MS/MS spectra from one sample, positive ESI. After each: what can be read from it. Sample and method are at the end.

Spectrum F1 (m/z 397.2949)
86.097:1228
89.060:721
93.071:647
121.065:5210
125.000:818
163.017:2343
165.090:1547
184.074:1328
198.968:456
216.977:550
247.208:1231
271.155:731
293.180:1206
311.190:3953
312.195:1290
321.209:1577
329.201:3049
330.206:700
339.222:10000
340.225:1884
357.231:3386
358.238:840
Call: Small ions: 89.060 C4H9O2+, 86.097 C5H12N+. RT 7.1 min.

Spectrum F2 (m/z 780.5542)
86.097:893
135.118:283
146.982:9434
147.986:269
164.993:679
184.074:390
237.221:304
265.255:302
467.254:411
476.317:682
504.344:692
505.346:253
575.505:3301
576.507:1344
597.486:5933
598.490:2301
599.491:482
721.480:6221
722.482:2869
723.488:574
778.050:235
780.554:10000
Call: Ion C42H80NNaO8P+, likely [M+Na]+ of C42H80NO8P; structure open. Likely class: Glycerophospholipids. RT 7.3 min.
Assigned peaks: 780.554: C42H80NNaO8P+ precursor; 721.480: C39H71NaO8P+ (loss of C3H9N); 476.317: C24H47NO6P+; 467.254: C23H41NaO6P+; 164.993: C2H7NaO5P+; 146.982: C2H5NaO4P+; 86.097: C5H12N+

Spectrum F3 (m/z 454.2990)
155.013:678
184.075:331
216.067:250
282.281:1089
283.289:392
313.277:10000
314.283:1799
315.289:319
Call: Ranked ion formulas (unconfirmed): C25H44NO4S+ 0.43; C28H40NO4+ 0.16. RT 6.5 min.

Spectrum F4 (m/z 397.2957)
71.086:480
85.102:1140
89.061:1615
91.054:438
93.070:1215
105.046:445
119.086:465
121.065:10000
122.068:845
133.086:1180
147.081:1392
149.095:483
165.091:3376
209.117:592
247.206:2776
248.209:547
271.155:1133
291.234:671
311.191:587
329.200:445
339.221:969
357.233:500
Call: Tentatively nonoxynol 4, CCCCCCCCCc1ccc(OCCOCCOCCOCCO)cc1 or a related isomer (C23H40O5, [M+H]+). RT 7.2 min.
Assigned peaks: 291.234: C19H31O2+; 271.155: C14H23O5+; 247.206: C17H27O+; 209.117: C12H17O3+; 165.091: C10H13O2+; 147.081: C10H11O+; 121.065: C8H9O+; 119.086: C9H11+; 93.070: C7H9+; 91.054: C7H7+; 85.102: C6H13+; 71.086: C5H11+
Structure candidates for C23H40O5 [M+H]+, most likely first: CCCCCCC(C)(C)c1ccc(OCCOCCOCCOCCO)cc1 (0.25); nonoxynol 4, CCCCCCCCCc1ccc(OCCOCCOCCOCCO)cc1 (0.19); not listed (0.56)

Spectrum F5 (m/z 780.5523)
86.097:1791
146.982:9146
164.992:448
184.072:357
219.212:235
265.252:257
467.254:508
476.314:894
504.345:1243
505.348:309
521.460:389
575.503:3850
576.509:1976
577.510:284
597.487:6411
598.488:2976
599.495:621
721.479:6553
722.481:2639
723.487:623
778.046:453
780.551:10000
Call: Ion C42H80NNaO8P+, likely [M+Na]+ of C42H80NO8P; structure open. RT 6.7 min.
Assigned peaks: 780.551: C42H80NNaO8P+ precursor; 721.479: C39H71NaO8P+ (loss of C3H9N); 521.460: C33H61O4+; 467.254: C23H41NaO6P+; 164.992: C2H7NaO5P+; 146.982: C2H5NaO4P+; 86.097: C5H12N+

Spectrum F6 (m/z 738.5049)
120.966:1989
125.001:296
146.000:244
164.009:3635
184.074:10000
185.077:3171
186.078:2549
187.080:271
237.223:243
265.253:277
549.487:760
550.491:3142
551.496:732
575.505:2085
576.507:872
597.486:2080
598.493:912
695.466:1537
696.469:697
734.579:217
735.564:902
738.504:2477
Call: Tentative composition C39H74NNaO8P+. RT 8.3 min.
Assigned peaks: 738.504: C39H74NNaO8P+ precursor; 695.466: C37H69NaO8P+ (loss of C2H5N); 598.493: C33H70NNaO4P+; 597.486: C37H66NaO4+; 164.009: C2H8NNaO4P+

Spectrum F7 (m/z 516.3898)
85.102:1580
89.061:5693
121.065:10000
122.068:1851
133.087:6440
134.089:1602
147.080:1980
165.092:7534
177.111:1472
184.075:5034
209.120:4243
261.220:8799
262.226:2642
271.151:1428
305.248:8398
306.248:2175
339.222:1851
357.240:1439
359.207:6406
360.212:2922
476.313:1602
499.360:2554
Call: Small ions: 89.061 C4H9O2+, 85.102 C6H13+. Often a marker: 89.061 (polyethylene glycol unit); isomers are possible. RT 7.5 min.

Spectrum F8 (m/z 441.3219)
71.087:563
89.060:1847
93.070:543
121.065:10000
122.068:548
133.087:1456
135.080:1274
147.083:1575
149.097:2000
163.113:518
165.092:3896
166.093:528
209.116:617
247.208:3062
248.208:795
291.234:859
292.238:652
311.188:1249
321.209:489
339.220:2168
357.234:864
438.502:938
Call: Tentatively CCCCCCCCCc1ccc(OCCOCCOCCOCCOCCO)cc1 or a related isomer (C25H44O6, [M+H]+). RT 7.3 min.
Assigned peaks: 339.220: C19H31O5+; 311.188: C17H27O5+; 291.234: C19H31O2+; 247.208: C17H27O+; 165.092: C10H13O2+; 163.113: C11H15O+; 149.097: C10H13O+; 135.080: C9H11O+; 121.065: C8H9O+; 93.070: C7H9+
Structure candidates for C25H44O6 [M+H]+, most likely first: CCCCCCCCCc1ccc(OCCOCCOCCOCCOCCO)cc1 (0.21); CCCCCCC(C)(C)c1ccc(OCCOCCOCCOCCOCCO)cc1 (0.09); CCC(C)CCC(CC)c1ccc(OCCOCCOCCOCCOCCO)cc1 (0.04); not listed (0.66)

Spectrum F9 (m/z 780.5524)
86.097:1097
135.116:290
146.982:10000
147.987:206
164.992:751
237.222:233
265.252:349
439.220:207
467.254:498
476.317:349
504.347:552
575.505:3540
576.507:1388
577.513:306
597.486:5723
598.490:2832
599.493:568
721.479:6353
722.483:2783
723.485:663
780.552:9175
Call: Ion C42H80NNaO8P+, likely [M+Na]+ of C42H80NO8P; structure open. RT 7.6 min.
Assigned peaks: 780.552: C42H80NNaO8P+ precursor; 721.479: C39H71NaO8P+ (loss of C3H9N); 467.254: C23H41NaO6P+; 164.992: C2H7NaO5P+; 146.982: C2H5NaO4P+; 86.097: C5H12N+

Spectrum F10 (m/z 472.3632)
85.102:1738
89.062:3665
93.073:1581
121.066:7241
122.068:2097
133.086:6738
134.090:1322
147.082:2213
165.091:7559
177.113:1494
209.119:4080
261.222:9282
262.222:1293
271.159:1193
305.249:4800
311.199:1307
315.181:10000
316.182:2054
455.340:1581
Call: Small ions: 121.066 C8H9O+, 85.102 C6H13+. RT 7.4 min.

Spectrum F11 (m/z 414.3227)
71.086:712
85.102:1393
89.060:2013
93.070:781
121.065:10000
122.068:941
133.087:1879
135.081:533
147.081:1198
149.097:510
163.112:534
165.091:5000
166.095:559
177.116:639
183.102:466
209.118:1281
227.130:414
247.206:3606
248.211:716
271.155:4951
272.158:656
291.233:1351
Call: Ion C23H44NO5+, likely [M+NH4]+ of C23H40O5; structure open. RT 7.2 min.
Assigned peaks: 271.155: C14H23O5+; 227.130: C12H19O4+; 209.118: C12H17O3+; 183.102: C10H15O3+; 165.091: C10H13O2+; 163.112: C11H15O+; 149.097: C10H13O+; 147.081: C10H11O+; 135.081: C9H11O+; 121.065: C8H9O+; 93.070: C7H9+; 85.102: C6H13+; 71.086: C5H11+
Structure candidates for C23H40O5 [M+NH4]+, most likely first: CCCCCCC(C)(C)c1ccc(OCCOCCOCCOCCO)cc1 (0.30); not listed (0.70)

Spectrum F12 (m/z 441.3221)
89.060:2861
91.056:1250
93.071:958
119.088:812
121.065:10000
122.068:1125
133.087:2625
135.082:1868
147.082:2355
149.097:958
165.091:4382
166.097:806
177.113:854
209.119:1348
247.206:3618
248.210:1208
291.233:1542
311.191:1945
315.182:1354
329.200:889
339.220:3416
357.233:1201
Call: Tentatively CCCCCCCCCc1ccc(OCCOCCOCCOCCOCCO)cc1 or a related isomer (C25H44O6, [M+H]+). RT 7.3 min.
Assigned peaks: 339.220: C19H31O5+; 315.182: C16H27O6+; 291.233: C19H31O2+; 247.206: C17H27O+; 209.119: C12H17O3+; 165.091: C10H13O2+; 149.097: C10H13O+; 121.065: C8H9O+; 93.071: C7H9+
Structure candidates for C25H44O6 [M+H]+, most likely first: CCCCCCCCCc1ccc(OCCOCCOCCOCCOCCO)cc1 (0.21); CCCCCCC(C)(C)c1ccc(OCCOCCOCCOCCOCCO)cc1 (0.09); CCC(C)CCC(CC)c1ccc(OCCOCCOCCOCCOCCO)cc1 (0.04); not listed (0.66)

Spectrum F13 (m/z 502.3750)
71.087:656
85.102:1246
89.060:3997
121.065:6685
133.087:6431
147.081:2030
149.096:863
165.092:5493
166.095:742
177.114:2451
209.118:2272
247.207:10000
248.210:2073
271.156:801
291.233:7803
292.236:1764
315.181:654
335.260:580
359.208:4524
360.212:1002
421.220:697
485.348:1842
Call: Tentatively CCCCCCCCCc1ccc(OCCOCCOCCOCCOCCOCCO)cc1 or a related isomer (C27H48O7, [M+NH4]+). RT 7.2 min.
Assigned peaks: 485.348: C27H49O7+ (loss of NH3); 359.208: C18H31O7+; 315.181: C16H27O6+; 271.156: C14H23O5+; 247.207: C17H27O+; 209.118: C12H17O3+; 165.092: C10H13O2+; 149.096: C10H13O+; 147.081: C10H11O+; 121.065: C8H9O+; 85.102: C6H13+; 71.087: C5H11+
Structure candidates for C27H48O7 [M+NH4]+, most likely first: CCCCCCCCCc1ccc(OCCOCCOCCOCCOCCOCCO)cc1 (0.37); CCCCCCC(C)(C)c1ccc(OCCOCCOCCOCCOCCOCCO)cc1 (0.29); CCC(C)CCC(CC)c1ccc(OCCOCCOCCOCCOCCOCCO)cc1 (0.04); not listed (0.30)

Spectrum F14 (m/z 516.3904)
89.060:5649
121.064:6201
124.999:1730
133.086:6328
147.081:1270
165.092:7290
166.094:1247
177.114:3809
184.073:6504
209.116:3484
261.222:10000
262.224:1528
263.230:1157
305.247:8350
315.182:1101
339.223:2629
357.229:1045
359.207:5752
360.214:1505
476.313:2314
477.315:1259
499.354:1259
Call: Small ions: 89.060 C4H9O2+. Often a marker: 89.060 (polyethylene glycol unit); isomers are possible. RT 7.5 min.

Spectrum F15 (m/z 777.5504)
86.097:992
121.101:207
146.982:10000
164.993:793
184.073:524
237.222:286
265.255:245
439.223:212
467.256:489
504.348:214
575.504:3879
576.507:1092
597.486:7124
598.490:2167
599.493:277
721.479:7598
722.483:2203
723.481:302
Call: Mass differences fit C6H12O6 to 597.486. Small ions: 86.097 C5H12N+. RT 8.7 min.

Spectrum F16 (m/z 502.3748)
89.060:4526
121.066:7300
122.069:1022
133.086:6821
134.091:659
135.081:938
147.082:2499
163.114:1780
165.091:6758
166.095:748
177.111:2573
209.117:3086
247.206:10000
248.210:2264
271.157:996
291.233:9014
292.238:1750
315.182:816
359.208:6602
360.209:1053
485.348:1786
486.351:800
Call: Tentatively CCCCCCCCCc1ccc(OCCOCCOCCOCCOCCOCCO)cc1 or a related isomer (C27H48O7, [M+NH4]+). RT 7.1 min.
Assigned peaks: 485.348: C27H49O7+ (loss of NH3); 359.208: C18H31O7+; 315.182: C16H27O6+; 247.206: C17H27O+; 209.117: C12H17O3+; 165.091: C10H13O2+; 135.081: C9H11O+; 121.066: C8H9O+
Structure candidates for C27H48O7 [M+NH4]+, most likely first: CCCCCCCCCc1ccc(OCCOCCOCCOCCOCCOCCO)cc1 (0.37); CCCCCCC(C)(C)c1ccc(OCCOCCOCCOCCOCCOCCO)cc1 (0.29); CCC(C)CCC(CC)c1ccc(OCCOCCOCCOCCOCCOCCO)cc1 (0.04); not listed (0.30)

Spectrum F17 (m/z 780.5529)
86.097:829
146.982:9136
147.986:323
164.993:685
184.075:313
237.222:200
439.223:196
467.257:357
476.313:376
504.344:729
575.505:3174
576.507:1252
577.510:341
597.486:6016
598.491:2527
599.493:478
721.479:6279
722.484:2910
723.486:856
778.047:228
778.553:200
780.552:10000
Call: Ion C42H80NNaO8P+, likely [M+Na]+ of C42H80NO8P; structure open. RT 7.4 min.
Assigned peaks: 780.552: C42H80NNaO8P+ precursor; 721.479: C39H71NaO8P+ (loss of C3H9N); 164.993: C2H7NaO5P+; 146.982: C2H5NaO4P+; 86.097: C5H12N+

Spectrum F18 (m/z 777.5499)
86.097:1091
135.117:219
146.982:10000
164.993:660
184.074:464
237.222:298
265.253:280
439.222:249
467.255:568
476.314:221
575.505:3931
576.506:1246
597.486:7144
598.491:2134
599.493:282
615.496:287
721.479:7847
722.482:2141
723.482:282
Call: Mass differences fit C6H12O6 to 597.486. Small ions: 86.097 C5H12N+. RT 8.7 min.

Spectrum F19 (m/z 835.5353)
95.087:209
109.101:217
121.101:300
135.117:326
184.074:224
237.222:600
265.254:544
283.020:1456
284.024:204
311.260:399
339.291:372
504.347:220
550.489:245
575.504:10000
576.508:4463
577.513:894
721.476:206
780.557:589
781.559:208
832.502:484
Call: Ion C43H80O13P+, likely [M+H]+ of C43H79O13P; structure open. RT 7.0 min.
Assigned peaks: 575.504: C37H67O4+; 265.254: C18H33O+; 237.222: C16H29O+

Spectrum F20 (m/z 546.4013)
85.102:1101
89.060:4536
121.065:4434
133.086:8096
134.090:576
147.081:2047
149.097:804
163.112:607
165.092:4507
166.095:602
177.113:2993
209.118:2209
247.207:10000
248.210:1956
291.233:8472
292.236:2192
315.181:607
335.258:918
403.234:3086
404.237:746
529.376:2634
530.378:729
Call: Tentatively CCCCCCCCCc1ccc(OCCOCCOCCOCCOCCOCCOCCO)cc1 or a related isomer (C29H52O8, [M+NH4]+). RT 7.2 min.
Assigned peaks: 529.376: C29H53O8+ (loss of NH3); 403.234: C20H35O8+; 315.181: C16H27O6+; 291.233: C19H31O2+; 247.207: C17H27O+; 209.118: C12H17O3+; 165.092: C10H13O2+; 163.112: C11H15O+; 149.097: C10H13O+; 147.081: C10H11O+; 121.065: C8H9O+; 85.102: C6H13+
Structure candidates for C29H52O8 [M+NH4]+, most likely first: CCCCCCCCCc1ccc(OCCOCCOCCOCCOCCOCCOCCO)cc1 (0.22); CCCCCCC(C)(C)c1ccc(OCCOCCOCCOCCOCCOCCOCCO)cc1 (0.18); not listed (0.60)

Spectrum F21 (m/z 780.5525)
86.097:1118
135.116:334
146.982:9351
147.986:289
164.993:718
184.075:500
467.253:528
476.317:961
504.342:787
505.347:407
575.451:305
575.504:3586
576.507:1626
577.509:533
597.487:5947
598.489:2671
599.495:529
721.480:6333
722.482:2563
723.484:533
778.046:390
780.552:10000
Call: Ion C42H80NNaO8P+, likely [M+Na]+ of C42H80NO8P; structure open. RT 6.8 min.
Assigned peaks: 780.552: C42H80NNaO8P+ precursor; 721.480: C39H71NaO8P+ (loss of C3H9N); 505.347: C28H51NaO4P+; 504.342: C24H52NNaO6P+; 476.317: C24H47NO6P+; 467.253: C23H41NaO6P+; 164.993: C2H7NaO5P+; 146.982: C2H5NaO4P+; 86.097: C5H12N+

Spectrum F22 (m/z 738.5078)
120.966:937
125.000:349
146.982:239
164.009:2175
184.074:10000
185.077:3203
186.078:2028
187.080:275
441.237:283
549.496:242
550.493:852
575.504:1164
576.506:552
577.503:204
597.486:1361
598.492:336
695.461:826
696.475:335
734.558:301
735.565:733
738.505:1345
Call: Tentative composition C39H74NNaO8P+. Likely class: Glycerophospholipids. RT 7.8 min.
Assigned peaks: 738.505: C39H74NNaO8P+ precursor; 695.461: C37H69NaO8P+ (loss of C2H5N); 597.486: C37H66NaO4+; 164.009: C2H8NNaO4P+

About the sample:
Source given for the study: food metagenome
Instrument: maXis
Preparation in this study: Foods extracted in ethanol; C18 reversed-phase UHPLC on a Bruker maXis Impact, positive polarity LC-MS/MS.
Sample: material: food; dose: 1x dilution; method: C18 RP-UHPLC, positive mode, maXis Impact; extract: ethanol
Project: FOOD Project - Plate 1
